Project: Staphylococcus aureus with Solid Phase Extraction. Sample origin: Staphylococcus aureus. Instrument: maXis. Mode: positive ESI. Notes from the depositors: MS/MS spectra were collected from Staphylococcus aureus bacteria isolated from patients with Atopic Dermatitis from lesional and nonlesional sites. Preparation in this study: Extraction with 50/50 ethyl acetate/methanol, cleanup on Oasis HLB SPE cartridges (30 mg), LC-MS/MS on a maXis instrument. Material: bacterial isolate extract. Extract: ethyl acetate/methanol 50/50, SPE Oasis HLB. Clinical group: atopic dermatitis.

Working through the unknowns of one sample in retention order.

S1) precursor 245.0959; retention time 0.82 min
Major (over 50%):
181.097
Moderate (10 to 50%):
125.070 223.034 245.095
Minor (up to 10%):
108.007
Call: Tentatively Cyclo(L-Pro-OMet), C[S+]([O-])CCC1NC(=O)C2CCCN2C1=O or a related isomer (C10H16N2O3S, [M+H]+). Likely class: Carboxylic acids and derivatives. A better scan would help confirm this.
Annotated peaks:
  245.095 C10H17N2O3S+ precursor
  181.097 C9H13N2O2+ (loss of CH4OS)
  125.070 C6H9N2O+ (loss of C4H8O2S)
Ranked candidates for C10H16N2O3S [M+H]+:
  Cyclo(L-Pro-OMet), C[S+]([O-])CCC1NC(=O)C2CCCN2C1=O (0.53)
  something else (0.47)

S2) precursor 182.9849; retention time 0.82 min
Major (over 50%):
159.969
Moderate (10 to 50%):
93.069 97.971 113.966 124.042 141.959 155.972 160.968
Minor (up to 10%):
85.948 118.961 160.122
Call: Reads as inorganic or metal-containing ion.

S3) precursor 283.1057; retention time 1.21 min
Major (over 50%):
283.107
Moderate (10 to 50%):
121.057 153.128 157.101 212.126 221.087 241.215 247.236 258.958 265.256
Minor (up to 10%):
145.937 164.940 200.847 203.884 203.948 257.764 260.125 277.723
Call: Best ion formula, uncertain: C14H16N2NaO3+. This ion alone may not settle the call.

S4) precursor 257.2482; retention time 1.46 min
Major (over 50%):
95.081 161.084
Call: Composition C16H33O2+; not identified further. A better scan would help confirm this.

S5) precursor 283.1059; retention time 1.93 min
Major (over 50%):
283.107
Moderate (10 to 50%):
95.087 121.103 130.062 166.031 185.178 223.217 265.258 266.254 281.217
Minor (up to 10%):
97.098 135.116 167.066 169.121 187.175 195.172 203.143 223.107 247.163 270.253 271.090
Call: Composition C14H16N2NaO3+; not identified further. This ion alone may not settle the call.

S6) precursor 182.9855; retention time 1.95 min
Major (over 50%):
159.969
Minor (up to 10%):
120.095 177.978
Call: Reads as inorganic or metal-containing ion. A better scan would help confirm this.

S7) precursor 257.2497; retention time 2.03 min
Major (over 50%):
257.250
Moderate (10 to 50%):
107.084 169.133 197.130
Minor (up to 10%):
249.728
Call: Best ion formula, uncertain: C16H33O2+. A better scan would help confirm this.

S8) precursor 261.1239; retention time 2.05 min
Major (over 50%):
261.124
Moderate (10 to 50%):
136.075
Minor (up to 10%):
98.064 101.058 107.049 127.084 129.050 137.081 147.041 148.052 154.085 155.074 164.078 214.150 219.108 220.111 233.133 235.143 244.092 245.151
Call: Likely formula C14H16N2O3 ([M+H]+, ion C14H17N2O3+).
Annotated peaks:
  261.124 C14H17N2O3+ precursor
  154.085 C8H12NO2+ (loss of C6H5NO)
  136.075 C8H10NO+ (loss of C6H7NO2)
  107.049 C7H7O+ (loss of C7H10N2O2)
  101.058 C5H9O2+ (loss of C9H8N2O)

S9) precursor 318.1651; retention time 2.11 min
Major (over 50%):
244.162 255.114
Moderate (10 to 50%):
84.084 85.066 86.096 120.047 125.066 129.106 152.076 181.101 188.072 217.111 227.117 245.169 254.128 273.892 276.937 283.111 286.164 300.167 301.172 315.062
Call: Small ions: 86.096 C5H12N+. Possible markers: 86.096 (leucine or isoleucine immonium).

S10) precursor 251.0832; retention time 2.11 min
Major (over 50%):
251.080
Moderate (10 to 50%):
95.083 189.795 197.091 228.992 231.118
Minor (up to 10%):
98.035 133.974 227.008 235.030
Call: Composition C10H16N2NaO2S+; not identified further. This ion alone may not settle the call.

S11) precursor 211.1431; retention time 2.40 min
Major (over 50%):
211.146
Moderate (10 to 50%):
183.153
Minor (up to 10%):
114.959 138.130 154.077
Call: Best ion formula, uncertain: C11H19N2O2+.

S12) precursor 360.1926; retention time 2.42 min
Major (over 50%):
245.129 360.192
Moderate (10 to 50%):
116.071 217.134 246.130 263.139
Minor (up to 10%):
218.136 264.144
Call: Tentatively Pro-Phe-Pro, O=C(NC(Cc1ccccc1)C(=O)N1CCCC1C(=O)O)C1CCCN1 or a related isomer (C19H25N3O4, [M+H]+).
Annotated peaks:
  360.192 C19H26N3O4+ precursor
  263.139 C14H19N2O3+ (loss of C5H7NO)
  245.129 C14H17N2O2+ (loss of C5H9NO2)
  217.134 C13H17N2O+ (loss of C6H9NO3)
  116.071 C5H10NO2+
Ranked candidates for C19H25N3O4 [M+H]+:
  Pro-Phe-Pro, O=C(NC(Cc1ccccc1)C(=O)N1CCCC1C(=O)O)C1CCCN1 (0.52)
  Phe-Pro-Pro, NC(Cc1ccccc1)C(=O)N1CCCC1C(=O)N1CCCC1C(=O)O (0.10)
  something else (0.38)

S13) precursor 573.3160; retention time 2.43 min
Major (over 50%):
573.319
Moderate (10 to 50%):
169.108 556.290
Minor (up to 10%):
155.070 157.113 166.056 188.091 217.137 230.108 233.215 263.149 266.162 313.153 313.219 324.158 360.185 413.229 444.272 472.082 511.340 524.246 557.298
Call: Losses from the precursor: NH3 to 556.290, C5H7NO3 to 444.272.

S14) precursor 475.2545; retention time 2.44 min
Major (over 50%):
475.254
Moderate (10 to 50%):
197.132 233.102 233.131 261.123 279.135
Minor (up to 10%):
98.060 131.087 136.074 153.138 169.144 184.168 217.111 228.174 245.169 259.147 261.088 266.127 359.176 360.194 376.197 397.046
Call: Likely formula C24H34N4O6 ([M+H]+, ion C24H35N4O6+). Likely class: Polypeptides. A better scan would help confirm this.
Annotated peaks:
  475.254 C24H35N4O6+ precursor
  359.176 C23H23N2O2+ (loss of CH12N2O4)
  266.127 C16H16N3O+
  261.123 C14H17N2O3+
  259.147 C20H19+
  233.131 C18H17+
  228.174 C16H22N+
  197.132 C15H17+
  184.168 C11H22NO+
  169.144 C8H17N4+
  153.138 C9H17N2+
  136.074 C8H10NO+
  131.087 C10H11+
  98.060 C5H8NO+
Ranked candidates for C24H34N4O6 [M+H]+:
  CC(C)C(N)C(=O)N1CCCC1C(=O)NC(Cc1ccc(O)cc1)C(=O)N1CCCC1C(=O)O (in silico) (0.15)
  something else (0.85)

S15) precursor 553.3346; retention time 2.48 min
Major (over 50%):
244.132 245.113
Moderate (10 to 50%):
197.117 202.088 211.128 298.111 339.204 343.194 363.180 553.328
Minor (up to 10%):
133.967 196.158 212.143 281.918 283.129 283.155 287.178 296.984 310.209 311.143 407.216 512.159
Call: Best ion formula, uncertain: C26H45N6O7+. A better scan would help confirm this.
Annotated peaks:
  553.328 C26H45N6O7+ precursor
  407.216 C21H31N2O6+ (loss of C5H14N4O)
  363.180 C20H27O6+ (loss of C6H18N6O)
  339.204 C16H27N4O4+
  311.143 C12H19N6O4+
  287.178 C22H23+
  244.132 C15H18NO2+
  212.143 C15H18N+
  197.117 C11H17O3+
Ranked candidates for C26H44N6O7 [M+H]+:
  CC(C)CC(N)C(=O)N1CCCC1C(=O)NC(C(=O)N1CCCC1C(=O)NC(CCC(N)=O)C(=O)O)C(C)C (0.24)
  something else (0.76)

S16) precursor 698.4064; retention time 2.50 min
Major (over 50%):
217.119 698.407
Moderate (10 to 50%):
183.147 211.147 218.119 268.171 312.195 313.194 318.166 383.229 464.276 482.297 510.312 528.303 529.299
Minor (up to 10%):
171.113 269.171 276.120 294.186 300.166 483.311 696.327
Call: Likely formula C32H55N7O10 ([M+H]+, ion C32H56N7O10+). Likely class: Polypeptides. A better scan would help confirm this.
Annotated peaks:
  698.407 C32H56N7O10+ precursor
  211.147 C16H19+
  171.113 C8H15N2O2+

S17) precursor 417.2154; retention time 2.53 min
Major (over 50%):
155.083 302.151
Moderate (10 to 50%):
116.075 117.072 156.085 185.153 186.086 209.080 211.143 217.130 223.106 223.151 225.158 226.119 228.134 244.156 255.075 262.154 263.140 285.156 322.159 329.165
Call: Likely formula C21H28N4O5 ([M+H]+, ion C21H29N4O5+). Likely class: Polypeptides. A better scan would help confirm this.
Annotated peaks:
  302.151 C16H20N3O3+ (loss of C5H9NO2)
  262.154 C14H20N3O2+ (loss of C7H9NO3)
  255.075 C14H11N2O3+ (loss of C7H18N2O2)
  228.134 C10H18N3O3+ (loss of C11H11NO2)
  225.158 C12H21N2O2+ (loss of C9H8N2O3)
  223.106 C11H15N2O3+ (loss of C10H14N2O2)
  211.143 C11H19N2O2+
  186.086 C7H12N3O3+
  185.153 C11H21O2+
  155.083 C7H11N2O2+
Ranked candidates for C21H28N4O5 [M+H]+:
  NCC(=O)N1CCCC1C(=O)NC(Cc1ccccc1)C(=O)N1CCCC1C(=O)O (in silico) (0.13)
  something else (0.87)

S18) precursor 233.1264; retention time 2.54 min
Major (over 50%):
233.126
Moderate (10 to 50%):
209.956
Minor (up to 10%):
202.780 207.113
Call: Best ion formula, uncertain: C11H18N2NaO2+. This ion alone may not settle the call.

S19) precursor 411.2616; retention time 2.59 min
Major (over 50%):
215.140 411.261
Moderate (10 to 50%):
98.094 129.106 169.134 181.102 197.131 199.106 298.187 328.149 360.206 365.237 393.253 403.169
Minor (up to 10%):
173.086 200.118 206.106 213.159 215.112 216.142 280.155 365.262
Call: Likely formula C20H34N4O5 ([M+H]+, ion C20H35N4O5+). A better scan would help confirm this.
Annotated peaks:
  411.261 C20H35N4O5+ precursor
  280.155 C15H22NO4+ (loss of C5H13N3O)
  215.140 C10H19N2O3+ (loss of C10H16N2O2)
  215.112 C8H15N4O3+ (loss of C12H20O2)
  213.159 C11H21N2O2+ (loss of C9H14N2O3)
  200.118 C12H14N3+
  199.106 C9H15N2O3+
  197.131 C15H17+
  181.102 C14H13+
  169.134 C9H17N2O+

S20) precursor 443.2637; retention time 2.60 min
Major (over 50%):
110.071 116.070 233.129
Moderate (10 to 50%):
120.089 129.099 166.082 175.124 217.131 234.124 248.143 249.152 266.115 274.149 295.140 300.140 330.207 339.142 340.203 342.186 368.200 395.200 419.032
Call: Composition C22H36N4NaO4+; not identified further. A better scan would help confirm this.
Annotated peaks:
  340.203 C20H26N3O2+ (loss of C2H10NNaO2)
  330.207 C20H28NO3+ (loss of C2H8N3NaO)
  274.149 C13H21N3NaO2+ (loss of C9H15NO2)
  175.124 C11H15N2+
  116.070 C5H10NO2+
  110.071 C5H8N3+

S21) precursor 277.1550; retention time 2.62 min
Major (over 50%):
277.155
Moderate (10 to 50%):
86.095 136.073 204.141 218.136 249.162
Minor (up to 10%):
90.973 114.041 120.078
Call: Best ion formula, uncertain: C15H21N2O3+. This spectrum alone may not be enough to confirm it.

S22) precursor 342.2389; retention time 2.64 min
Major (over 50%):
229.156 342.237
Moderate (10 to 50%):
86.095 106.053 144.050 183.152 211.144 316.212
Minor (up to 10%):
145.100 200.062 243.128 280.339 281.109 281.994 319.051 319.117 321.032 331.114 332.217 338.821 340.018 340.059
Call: Tentatively diprotin A, CCC(C)C(N)C(=O)N1CCCC1C(=O)NC(C(=O)O)C(C)CC or a related isomer (C17H31N3O4, [M+H]+).
Annotated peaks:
  342.237 C17H32N3O4+ precursor
  211.144 C11H19N2O2+ (loss of C6H13NO2)
  145.100 C11H13+ (loss of C6H19N3O4)
  86.095 C5H12N+
Ranked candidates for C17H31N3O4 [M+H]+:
  diprotin A, CCC(C)C(N)C(=O)N1CCCC1C(=O)NC(C(=O)O)C(C)CC (0.31)
  Leu-Pro-Ile, CCC(C)C(NC(=O)C1CCCN1C(=O)C(N)CC(C)C)C(=O)O (0.04)
  something else (0.65)
